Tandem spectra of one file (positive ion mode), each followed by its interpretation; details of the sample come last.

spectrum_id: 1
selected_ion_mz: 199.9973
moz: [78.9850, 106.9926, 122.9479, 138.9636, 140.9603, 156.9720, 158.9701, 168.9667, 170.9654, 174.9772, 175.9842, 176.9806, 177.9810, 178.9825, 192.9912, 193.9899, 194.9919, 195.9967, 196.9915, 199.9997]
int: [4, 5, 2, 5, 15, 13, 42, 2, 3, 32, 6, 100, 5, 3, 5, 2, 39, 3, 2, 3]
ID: Likely inorganic or metal-containing ion. Observed at 286 s.

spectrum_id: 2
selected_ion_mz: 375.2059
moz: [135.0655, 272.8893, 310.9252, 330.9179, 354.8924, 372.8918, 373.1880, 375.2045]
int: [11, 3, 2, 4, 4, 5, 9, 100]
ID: Ion formula probably C24H27N2O2+. This scan alone may not settle the call. Observed at 279 s.

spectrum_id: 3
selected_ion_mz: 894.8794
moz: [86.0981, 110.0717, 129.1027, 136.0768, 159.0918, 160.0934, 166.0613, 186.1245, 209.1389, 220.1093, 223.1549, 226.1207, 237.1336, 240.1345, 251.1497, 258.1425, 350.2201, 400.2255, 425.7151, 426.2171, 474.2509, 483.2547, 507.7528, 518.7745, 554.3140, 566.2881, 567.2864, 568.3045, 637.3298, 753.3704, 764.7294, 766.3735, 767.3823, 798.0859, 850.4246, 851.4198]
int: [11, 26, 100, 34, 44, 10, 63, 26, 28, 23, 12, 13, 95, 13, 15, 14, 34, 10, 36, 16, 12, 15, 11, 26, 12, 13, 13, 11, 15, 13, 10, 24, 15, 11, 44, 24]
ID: By mass alone: 159.0918 C10H11N2+, 136.0768 C8H10NO+. Observed at 257 s.

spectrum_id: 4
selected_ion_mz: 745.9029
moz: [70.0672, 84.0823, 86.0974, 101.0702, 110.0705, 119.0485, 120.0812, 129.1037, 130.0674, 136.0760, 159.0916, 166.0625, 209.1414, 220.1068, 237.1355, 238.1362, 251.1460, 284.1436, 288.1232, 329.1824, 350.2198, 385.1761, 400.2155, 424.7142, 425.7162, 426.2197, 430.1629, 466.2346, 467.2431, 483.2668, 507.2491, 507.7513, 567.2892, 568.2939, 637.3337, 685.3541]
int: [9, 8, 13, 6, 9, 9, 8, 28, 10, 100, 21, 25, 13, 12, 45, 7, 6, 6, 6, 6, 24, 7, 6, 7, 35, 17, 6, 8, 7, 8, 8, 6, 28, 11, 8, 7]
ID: By mass alone: 159.0916 C10H11N2+, 120.0812 C8H10N+, 101.0702 C4H9N2O+, 86.0974 C5H12N+. Observed at 257 s.

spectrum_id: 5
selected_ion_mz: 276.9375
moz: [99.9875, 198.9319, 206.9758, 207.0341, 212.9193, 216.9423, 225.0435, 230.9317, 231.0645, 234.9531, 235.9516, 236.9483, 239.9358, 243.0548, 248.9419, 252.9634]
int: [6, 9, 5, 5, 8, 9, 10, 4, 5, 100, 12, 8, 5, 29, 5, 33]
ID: Likely inorganic or metal-containing ion. Observed at 262 s.

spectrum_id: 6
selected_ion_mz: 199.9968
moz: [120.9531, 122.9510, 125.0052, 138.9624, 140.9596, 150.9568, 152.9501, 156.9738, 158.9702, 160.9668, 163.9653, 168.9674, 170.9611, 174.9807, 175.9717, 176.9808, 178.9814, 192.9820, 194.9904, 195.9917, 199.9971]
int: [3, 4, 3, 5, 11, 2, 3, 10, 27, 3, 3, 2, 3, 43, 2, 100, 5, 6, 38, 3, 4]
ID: Likely inorganic or metal-containing ion. Observed at 257 s.

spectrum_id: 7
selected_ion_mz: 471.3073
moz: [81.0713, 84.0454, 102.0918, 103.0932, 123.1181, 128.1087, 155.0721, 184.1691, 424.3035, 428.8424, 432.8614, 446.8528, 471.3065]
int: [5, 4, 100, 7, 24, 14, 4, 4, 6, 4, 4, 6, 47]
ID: Ion formula probably C24H43N2O7+. This scan alone may not settle the call. Observed at 278 s.
Fragment ions: 471.3065 C24H43N2O7+ (precursor) | 184.1691 C11H22NO+ | 123.1181 C9H15+ | 102.0918 C5H12NO+

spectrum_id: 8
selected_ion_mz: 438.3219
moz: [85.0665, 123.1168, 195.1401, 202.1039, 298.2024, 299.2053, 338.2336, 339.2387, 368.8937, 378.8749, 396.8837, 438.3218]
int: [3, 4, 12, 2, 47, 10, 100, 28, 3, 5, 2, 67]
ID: Ranked ion formulas (unconfirmed): C25H44NO5+ (61% of fragment height). Assuming C25H44NO5+: fragments: 338.2336 C19H32NO4+, 298.2024 C16H28NO4+. Observed at 273 s.

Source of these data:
Species: Mus musculus
Instrument: impact
Preparation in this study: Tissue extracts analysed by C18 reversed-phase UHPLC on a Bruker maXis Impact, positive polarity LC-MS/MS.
Method: C18 RP-UHPLC positive maXis Impact
Treatment: Candida colonization
Material: cervix
Keywords: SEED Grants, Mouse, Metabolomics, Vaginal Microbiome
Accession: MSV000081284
